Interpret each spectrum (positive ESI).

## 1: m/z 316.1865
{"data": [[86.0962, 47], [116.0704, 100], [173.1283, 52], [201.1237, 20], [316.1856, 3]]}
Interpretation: Main product ions: 173.1283 C8H17N2O2+, 116.0704 C5H10NO2+, 86.0962 C5H12N+. Likely formula C14H25N3O5 ([M+H]+, ion C14H26N3O5+). Class: Carboxylic acids and derivatives. (p = 0.99). Observed at 3.1 min.
Structure candidates for C14H25N3O5 [M+H]+, most likely first: Ser-Ile-Pro, CCC(C)C(NC(=O)C(N)CO)C(=O)N1CCCC1C(=O)O: 0.22; Ser-Leu-Pro, CC(C)CC(NC(=O)C(N)CO)C(=O)N1CCCC1C(=O)O: 0.17; not listed: 0.61

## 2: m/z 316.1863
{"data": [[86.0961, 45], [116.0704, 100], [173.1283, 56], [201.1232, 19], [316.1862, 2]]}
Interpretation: Assigned ions: 201.1232 C9H17N2O3+, 173.1283 C8H17N2O2+, 116.0704 C5H10NO2+, 86.0961 C5H12N+. Likely formula C14H25N3O5 ([M+H]+, ion C14H26N3O5+). Class: Carboxylic acids and derivatives. (p = 0.99). Observed at 3.1 min.
Structure candidates for C14H25N3O5 [M+H]+, most likely first: Ser-Ile-Pro, CCC(C)C(NC(=O)C(N)CO)C(=O)N1CCCC1C(=O)O: 0.22; Ser-Leu-Pro, CC(C)CC(NC(=O)C(N)CO)C(=O)N1CCCC1C(=O)O: 0.17; not listed: 0.61

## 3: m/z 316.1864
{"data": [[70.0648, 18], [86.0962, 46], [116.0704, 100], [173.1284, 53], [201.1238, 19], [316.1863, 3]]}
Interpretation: Likely formula C14H25N3O5 ([M+H]+, ion C14H26N3O5+). Class: Carboxylic acids and derivatives. (p = 1.00). Observed at 3.3 min.
Structure candidates for C14H25N3O5 [M+H]+, most likely first: Ser-Ile-Pro, CCC(C)C(NC(=O)C(N)CO)C(=O)N1CCCC1C(=O)O: 0.22; Ser-Leu-Pro, CC(C)CC(NC(=O)C(N)CO)C(=O)N1CCCC1C(=O)O: 0.17; not listed: 0.61

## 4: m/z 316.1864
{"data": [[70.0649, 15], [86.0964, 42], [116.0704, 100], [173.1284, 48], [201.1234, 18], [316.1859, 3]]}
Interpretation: Fragments: 173.1284 C8H17N2O2+, 116.0704 C5H10NO2+. Likely formula C14H25N3O5 ([M+H]+, ion C14H26N3O5+). Class: Carboxylic acids and derivatives. (p = 1.00). Observed at 3.3 min.
Structure candidates for C14H25N3O5 [M+H]+, most likely first: Ser-Ile-Pro, CCC(C)C(NC(=O)C(N)CO)C(=O)N1CCCC1C(=O)O: 0.22; Ser-Leu-Pro, CC(C)CC(NC(=O)C(N)CO)C(=O)N1CCCC1C(=O)O: 0.17; not listed: 0.61

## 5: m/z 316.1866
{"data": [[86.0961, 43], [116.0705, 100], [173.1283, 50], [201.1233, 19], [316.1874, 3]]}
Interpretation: Fragments: 201.1233 C9H17N2O3+, 173.1283 C8H17N2O2+, 116.0705 C5H10NO2+, 86.0961 C5H12N+. Likely formula C14H25N3O5 ([M+H]+, ion C14H26N3O5+). Class: Carboxylic acids and derivatives. (p = 0.99). Observed at 3.3 min.
Structure candidates for C14H25N3O5 [M+H]+, most likely first: Ser-Ile-Pro, CCC(C)C(NC(=O)C(N)CO)C(=O)N1CCCC1C(=O)O: 0.22; Ser-Leu-Pro, CC(C)CC(NC(=O)C(N)CO)C(=O)N1CCCC1C(=O)O: 0.17; not listed: 0.61

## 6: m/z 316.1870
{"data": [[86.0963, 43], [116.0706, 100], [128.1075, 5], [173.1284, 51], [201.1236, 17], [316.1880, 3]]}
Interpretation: Main product ions: 173.1284 C8H17N2O2+, 116.0706 C5H10NO2+. Likely formula C14H25N3O5 ([M+H]+, ion C14H26N3O5+). Class: Carboxylic acids and derivatives. (p = 1.00). Observed at 3.5 min.
Structure candidates for C14H25N3O5 [M+H]+, most likely first: Ser-Ile-Pro, CCC(C)C(NC(=O)C(N)CO)C(=O)N1CCCC1C(=O)O: 0.22; Ser-Leu-Pro, CC(C)CC(NC(=O)C(N)CO)C(=O)N1CCCC1C(=O)O: 0.17; not listed: 0.61

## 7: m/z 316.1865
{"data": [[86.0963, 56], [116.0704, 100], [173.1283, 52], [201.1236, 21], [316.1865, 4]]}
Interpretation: Peaks explained: 201.1236 C9H17N2O3+, 173.1283 C8H17N2O2+, 116.0704 C5H10NO2+, 86.0963 C5H12N+. Likely formula C14H25N3O5 ([M+H]+, ion C14H26N3O5+). Class: Carboxylic acids and derivatives. (p = 0.99). Observed at 3.6 min.
Structure candidates for C14H25N3O5 [M+H]+, most likely first: Ser-Ile-Pro, CCC(C)C(NC(=O)C(N)CO)C(=O)N1CCCC1C(=O)O: 0.22; Ser-Leu-Pro, CC(C)CC(NC(=O)C(N)CO)C(=O)N1CCCC1C(=O)O: 0.17; not listed: 0.61

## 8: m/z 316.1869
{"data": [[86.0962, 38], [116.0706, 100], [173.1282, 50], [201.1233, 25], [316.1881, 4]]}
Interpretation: Fragment formulas: 201.1233 C9H17N2O3+, 173.1282 C8H17N2O2+, 116.0706 C5H10NO2+, 86.0962 C5H12N+. Likely formula C14H25N3O5 ([M+H]+, ion C14H26N3O5+). Class: Carboxylic acids and derivatives. (p = 0.99). Observed at 3.8 min.
Structure candidates for C14H25N3O5 [M+H]+, most likely first: Ser-Ile-Pro, CCC(C)C(NC(=O)C(N)CO)C(=O)N1CCCC1C(=O)O: 0.22; Ser-Leu-Pro, CC(C)CC(NC(=O)C(N)CO)C(=O)N1CCCC1C(=O)O: 0.17; not listed: 0.61

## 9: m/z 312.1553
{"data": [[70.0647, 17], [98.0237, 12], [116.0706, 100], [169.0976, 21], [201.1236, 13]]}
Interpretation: Assigned ions: 201.1236 C9H17N2O3+, 169.0976 C8H13N2O2+, 116.0706 C5H10NO2+, 98.0237 C4H4NO2+, 70.0647 C4H8N+. Best ion formula, uncertain: C14H22N3O5+. (p = 0.85). Observed at 5.0 min.

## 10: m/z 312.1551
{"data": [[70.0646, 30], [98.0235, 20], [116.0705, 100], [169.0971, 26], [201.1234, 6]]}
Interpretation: Fragment formulas: 116.0705 C5H10NO2+, 70.0646 C4H8N+. Best ion formula, uncertain: C14H22N3O5+. (p = 0.85). Observed at 5.0 min.

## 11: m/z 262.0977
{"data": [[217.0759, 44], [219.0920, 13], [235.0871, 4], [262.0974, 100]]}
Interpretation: Fragments: 235.0871 C15H11N2O+, 219.0920 C15H11N2+, 217.0759 C15H9N2+. Tentatively 10H-indolo[3,2-b]quinoline-11-carboxamide, NC(=O)c1c2ccccc2nc2c1[nH]c1ccccc12 (C16H11N3O, [M+H]+). (p = 0.64). Observed at 5.7 min.
Structure candidates for C16H11N3O [M+H]+, most likely first: 10H-indolo[3,2-b]quinoline-11-carboxamide, NC(=O)c1c2ccccc2nc2c1[nH]c1ccccc12: 0.64; not listed: 0.36

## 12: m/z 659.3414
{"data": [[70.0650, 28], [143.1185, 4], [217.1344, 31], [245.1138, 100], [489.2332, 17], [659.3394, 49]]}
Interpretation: [M+H]+ of C32H46N6O9; probably CC(NC(=O)C(N)C(C)C)C(=O)N1CCCC1C(=O)NC(Cc1ccccc1)C(=O)N1CCCC1C(=O)NC(CCC(=O)O)C(=O)O or a near isomer. Class: Carboxylic acids and derivatives. (p = 0.72). Observed at 5.9 min.
Structure candidates for C32H46N6O9 [M+H]+, most likely first: CC(NC(=O)C(N)C(C)C)C(=O)N1CCCC1C(=O)NC(Cc1ccccc1)C(=O)N1CCCC1C(=O)NC(CCC(=O)O)C(=O)O: 0.72; not listed: 0.28

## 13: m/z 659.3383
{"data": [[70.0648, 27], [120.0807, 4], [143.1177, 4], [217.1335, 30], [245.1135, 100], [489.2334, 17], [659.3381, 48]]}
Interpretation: Assigned ions: 489.2334 C24H33N4O7+, 217.1335 C13H17N2O+, 70.0648 C4H8N+. [M+H]+ of C32H46N6O9; probably CC(NC(=O)C(N)C(C)C)C(=O)N1CCCC1C(=O)NC(Cc1ccccc1)C(=O)N1CCCC1C(=O)NC(CCC(=O)O)C(=O)O or a near isomer. Class: Carboxylic acids and derivatives. (p = 0.72). Observed at 5.9 min.
Structure candidates for C32H46N6O9 [M+H]+, most likely first: CC(NC(=O)C(N)C(C)C)C(=O)N1CCCC1C(=O)NC(Cc1ccccc1)C(=O)N1CCCC1C(=O)NC(CCC(=O)O)C(=O)O: 0.72; not listed: 0.28

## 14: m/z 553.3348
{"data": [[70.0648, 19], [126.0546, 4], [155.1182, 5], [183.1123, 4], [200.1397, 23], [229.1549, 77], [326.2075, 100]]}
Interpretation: Tentatively CCC(C)C(NC(=O)C(N)CC(N)=O)C(=O)N1CCCC1C(=O)N1CCCC1C(=O)NC(CC(C)C)C(=O)O or a related isomer (C26H44N6O7, [M+H]+). Class: Polypeptides. This scan alone may not settle the call. (p = 0.52). Observed at 6.0 min.
Structure candidates for C26H44N6O7 [M+H]+, most likely first: CCC(C)C(NC(=O)C(N)CC(N)=O)C(=O)N1CCCC1C(=O)N1CCCC1C(=O)NC(CC(C)C)C(=O)O: 0.30; CCC(C)C(NC(=O)C1CCCN1C(=O)C1CCCN1C(=O)C(NC(=O)C(N)CC(N)=O)C(C)CC)C(=O)O (in silico): 0.09; not listed: 0.61

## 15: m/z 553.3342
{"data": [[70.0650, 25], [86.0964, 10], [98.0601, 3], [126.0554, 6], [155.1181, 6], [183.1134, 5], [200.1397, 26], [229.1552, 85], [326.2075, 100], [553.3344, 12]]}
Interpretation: Tentatively CCC(C)C(NC(=O)C(N)CC(N)=O)C(=O)N1CCCC1C(=O)N1CCCC1C(=O)NC(CC(C)C)C(=O)O or a related isomer (C26H44N6O7, [M+H]+). Class: Polypeptides. This scan alone may not settle the call. (p = 0.52). Observed at 6.2 min.
Structure candidates for C26H44N6O7 [M+H]+, most likely first: CCC(C)C(NC(=O)C(N)CC(N)=O)C(=O)N1CCCC1C(=O)N1CCCC1C(=O)NC(CC(C)C)C(=O)O: 0.30; CCC(C)C(NC(=O)C1CCCN1C(=O)C1CCCN1C(=O)C(NC(=O)C(N)CC(N)=O)C(C)CC)C(=O)O (in silico): 0.09; not listed: 0.61

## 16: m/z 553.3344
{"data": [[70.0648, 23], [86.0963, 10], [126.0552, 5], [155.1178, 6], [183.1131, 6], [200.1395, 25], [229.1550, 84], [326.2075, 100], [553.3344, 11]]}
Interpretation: Tentatively CCC(C)C(NC(=O)C(N)CC(N)=O)C(=O)N1CCCC1C(=O)N1CCCC1C(=O)NC(CC(C)C)C(=O)O or a related isomer (C26H44N6O7, [M+H]+). Class: Polypeptides. This scan alone may not settle the call. (p = 0.52). Observed at 6.2 min.
Structure candidates for C26H44N6O7 [M+H]+, most likely first: CCC(C)C(NC(=O)C(N)CC(N)=O)C(=O)N1CCCC1C(=O)N1CCCC1C(=O)NC(CC(C)C)C(=O)O: 0.30; CCC(C)C(NC(=O)C1CCCN1C(=O)C1CCCN1C(=O)C(NC(=O)C(N)CC(N)=O)C(C)CC)C(=O)O (in silico): 0.09; not listed: 0.61

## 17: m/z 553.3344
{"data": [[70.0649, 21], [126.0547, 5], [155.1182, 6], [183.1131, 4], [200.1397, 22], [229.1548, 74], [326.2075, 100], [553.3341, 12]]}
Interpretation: Tentatively CCC(C)C(NC(=O)C(N)CC(N)=O)C(=O)N1CCCC1C(=O)N1CCCC1C(=O)NC(CC(C)C)C(=O)O or a related isomer (C26H44N6O7, [M+H]+). Class: Polypeptides. This scan alone may not settle the call. (p = 0.52). Observed at 6.3 min.
Structure candidates for C26H44N6O7 [M+H]+, most likely first: CCC(C)C(NC(=O)C(N)CC(N)=O)C(=O)N1CCCC1C(=O)N1CCCC1C(=O)NC(CC(C)C)C(=O)O: 0.30; CCC(C)C(NC(=O)C1CCCN1C(=O)C1CCCN1C(=O)C(NC(=O)C(N)CC(N)=O)C(C)CC)C(=O)O (in silico): 0.09; not listed: 0.61

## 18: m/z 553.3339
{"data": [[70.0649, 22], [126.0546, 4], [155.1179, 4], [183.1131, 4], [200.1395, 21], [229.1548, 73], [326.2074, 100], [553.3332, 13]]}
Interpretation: Fragments: 326.2074 C16H28N3O4+, 229.1548 C11H21N2O3+, 70.0649 C4H8N+. Tentatively CCC(C)C(NC(=O)C(N)CC(N)=O)C(=O)N1CCCC1C(=O)N1CCCC1C(=O)NC(CC(C)C)C(=O)O or a related isomer (C26H44N6O7, [M+H]+). Class: Polypeptides. (p = 0.53). Observed at 6.5 min.
Structure candidates for C26H44N6O7 [M+H]+, most likely first: CCC(C)C(NC(=O)C(N)CC(N)=O)C(=O)N1CCCC1C(=O)N1CCCC1C(=O)NC(CC(C)C)C(=O)O: 0.30; CCC(C)C(NC(=O)C1CCCN1C(=O)C1CCCN1C(=O)C(NC(=O)C(N)CC(N)=O)C(C)CC)C(=O)O (in silico): 0.10; not listed: 0.60

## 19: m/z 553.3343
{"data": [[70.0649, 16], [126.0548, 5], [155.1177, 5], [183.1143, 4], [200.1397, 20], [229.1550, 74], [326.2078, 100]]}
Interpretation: Tentatively CCC(C)C(NC(=O)C(N)CC(N)=O)C(=O)N1CCCC1C(=O)N1CCCC1C(=O)NC(CC(C)C)C(=O)O or a related isomer (C26H44N6O7, [M+H]+). Class: Polypeptides. This scan alone may not settle the call. (p = 0.52). Observed at 6.5 min.
Structure candidates for C26H44N6O7 [M+H]+, most likely first: CCC(C)C(NC(=O)C(N)CC(N)=O)C(=O)N1CCCC1C(=O)N1CCCC1C(=O)NC(CC(C)C)C(=O)O: 0.30; CCC(C)C(NC(=O)C1CCCN1C(=O)C1CCCN1C(=O)C(NC(=O)C(N)CC(N)=O)C(C)CC)C(=O)O (in silico): 0.09; not listed: 0.61

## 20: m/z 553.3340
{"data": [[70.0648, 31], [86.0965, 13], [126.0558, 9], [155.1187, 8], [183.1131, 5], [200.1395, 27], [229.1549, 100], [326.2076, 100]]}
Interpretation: Tentatively CCC(C)C(NC(=O)C(N)CC(N)=O)C(=O)N1CCCC1C(=O)N1CCCC1C(=O)NC(CC(C)C)C(=O)O or a related isomer (C26H44N6O7, [M+H]+). Class: Polypeptides. This scan alone may not settle the call. (p = 0.52). Observed at 6.5 min.
Structure candidates for C26H44N6O7 [M+H]+, most likely first: CCC(C)C(NC(=O)C(N)CC(N)=O)C(=O)N1CCCC1C(=O)N1CCCC1C(=O)NC(CC(C)C)C(=O)O: 0.30; CCC(C)C(NC(=O)C1CCCN1C(=O)C1CCCN1C(=O)C(NC(=O)C(N)CC(N)=O)C(C)CC)C(=O)O (in silico): 0.09; not listed: 0.61

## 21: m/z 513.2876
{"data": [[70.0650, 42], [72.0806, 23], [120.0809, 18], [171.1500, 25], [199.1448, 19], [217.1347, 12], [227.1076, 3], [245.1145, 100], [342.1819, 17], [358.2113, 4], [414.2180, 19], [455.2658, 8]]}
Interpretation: By mass alone: 171.1500 C9H19N2O+, 120.0809 C8H10N+, 72.0806 C4H10N+, 70.0650 C4H8N+. Often a marker: 120.0809 (phenylalanine immonium), 70.0650 (proline immonium); isomers are possible. Observed at 7.3 min.

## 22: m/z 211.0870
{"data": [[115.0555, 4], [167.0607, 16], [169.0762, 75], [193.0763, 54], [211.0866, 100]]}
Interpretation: Assigned ions: 193.0763 C13H9N2+, 169.0762 C11H9N2+, 167.0607 C11H7N2+. Likely 1-acetyl beta carboline, CC(=O)c1nccc2c1[nH]c1ccccc12 (C13H10N2O, [M+H]+). (p = 0.74). Observed at 8.3 min.
Structure candidates for C13H10N2O [M+H]+, most likely first: 1-acetyl beta carboline, CC(=O)c1nccc2c1[nH]c1ccccc12: 0.74; 1-(3H-benzo[e]benzimidazol-2-yl)ethanone, CC(=O)c1nc2c(ccc3ccccc32)[nH]1: 0.05; not listed: 0.21

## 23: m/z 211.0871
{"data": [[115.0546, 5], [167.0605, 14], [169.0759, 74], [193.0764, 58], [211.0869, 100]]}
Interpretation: Fragments: 193.0764 C13H9N2+, 169.0759 C11H9N2+. Likely 1-acetyl beta carboline, CC(=O)c1nccc2c1[nH]c1ccccc12 (C13H10N2O, [M+H]+). (p = 0.74). Observed at 8.4 min.
Structure candidates for C13H10N2O [M+H]+, most likely first: 1-acetyl beta carboline, CC(=O)c1nccc2c1[nH]c1ccccc12: 0.74; 1-(3H-benzo[e]benzimidazol-2-yl)ethanone, CC(=O)c1nc2c(ccc3ccccc32)[nH]1: 0.05; not listed: 0.21

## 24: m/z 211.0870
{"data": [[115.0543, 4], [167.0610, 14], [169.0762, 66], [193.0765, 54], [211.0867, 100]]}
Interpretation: Fragments: 193.0765 C13H9N2+, 169.0762 C11H9N2+, 167.0610 C11H7N2+, 115.0543 C9H7+. Likely 1-acetyl beta carboline, CC(=O)c1nccc2c1[nH]c1ccccc12 (C13H10N2O, [M+H]+). (p = 0.74). Observed at 8.4 min.
Structure candidates for C13H10N2O [M+H]+, most likely first: 1-acetyl beta carboline, CC(=O)c1nccc2c1[nH]c1ccccc12: 0.74; 1-(3H-benzo[e]benzimidazol-2-yl)ethanone, CC(=O)c1nc2c(ccc3ccccc32)[nH]1: 0.05; not listed: 0.21

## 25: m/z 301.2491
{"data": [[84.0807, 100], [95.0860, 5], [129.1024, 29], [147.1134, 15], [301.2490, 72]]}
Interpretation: Fragments: 147.1134 C6H15N2O2+, 129.1024 C6H13N2O+, 95.0860 C7H11+, 84.0807 C5H10N+. Likely Lys-C10:0, CCCCCCCCCC(=O)NC(CCCCN)C(=O)O (C16H32N2O3, [M+H]+). Class: Carboxylic acids and derivatives. (p = 0.74). Observed at 8.4 min.
Structure candidates for C16H32N2O3 [M+H]+, most likely first: Lys-C10:0, CCCCCCCCCC(=O)NC(CCCCN)C(=O)O: 0.74; not listed: 0.26

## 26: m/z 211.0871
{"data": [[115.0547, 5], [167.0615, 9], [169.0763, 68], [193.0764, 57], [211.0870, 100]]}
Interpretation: Peaks explained: 193.0764 C13H9N2+, 169.0763 C11H9N2+, 115.0547 C9H7+. Likely 1-acetyl beta carboline, CC(=O)c1nccc2c1[nH]c1ccccc12 (C13H10N2O, [M+H]+). (p = 0.74). Observed at 8.6 min.
Structure candidates for C13H10N2O [M+H]+, most likely first: 1-acetyl beta carboline, CC(=O)c1nccc2c1[nH]c1ccccc12: 0.74; 1-(3H-benzo[e]benzimidazol-2-yl)ethanone, CC(=O)c1nc2c(ccc3ccccc32)[nH]1: 0.05; not listed: 0.21

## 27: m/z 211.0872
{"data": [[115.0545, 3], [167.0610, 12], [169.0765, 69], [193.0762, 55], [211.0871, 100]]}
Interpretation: Assigned ions: 193.0762 C13H9N2+, 169.0765 C11H9N2+, 167.0610 C11H7N2+, 115.0545 C9H7+. Likely 1-acetyl beta carboline, CC(=O)c1nccc2c1[nH]c1ccccc12 (C13H10N2O, [M+H]+). (p = 0.74). Observed at 8.6 min.
Structure candidates for C13H10N2O [M+H]+, most likely first: 1-acetyl beta carboline, CC(=O)c1nccc2c1[nH]c1ccccc12: 0.74; 1-(3H-benzo[e]benzimidazol-2-yl)ethanone, CC(=O)c1nc2c(ccc3ccccc32)[nH]1: 0.05; not listed: 0.21

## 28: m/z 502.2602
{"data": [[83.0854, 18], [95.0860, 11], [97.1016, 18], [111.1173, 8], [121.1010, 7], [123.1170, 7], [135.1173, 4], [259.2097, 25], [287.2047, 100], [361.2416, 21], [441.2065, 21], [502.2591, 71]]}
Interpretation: Losses from the precursor: C2H8NO4P to 361.2416. By mass alone: 121.1010 C9H13+, 111.1173 C8H15+, 97.1016 C7H13+, 95.0860 C7H11+, 83.0854 C6H11+. Observed at 8.9 min.

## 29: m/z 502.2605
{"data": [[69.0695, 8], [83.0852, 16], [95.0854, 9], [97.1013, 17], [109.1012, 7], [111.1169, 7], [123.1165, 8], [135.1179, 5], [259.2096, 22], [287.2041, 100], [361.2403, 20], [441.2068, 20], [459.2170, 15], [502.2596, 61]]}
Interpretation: Losses from the precursor: C2H8NO4P to 361.2403. By mass alone: 123.1165 C9H15+, 97.1013 C7H13+, 95.0854 C7H11+, 83.0852 C6H11+, 69.0695 C5H9+. Observed at 8.9 min.

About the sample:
Organism: Vibrio
Mass spectrometer: impact II
Run details: medium: agar; extract: Lyophilized; strain: Ps1-H3
Project: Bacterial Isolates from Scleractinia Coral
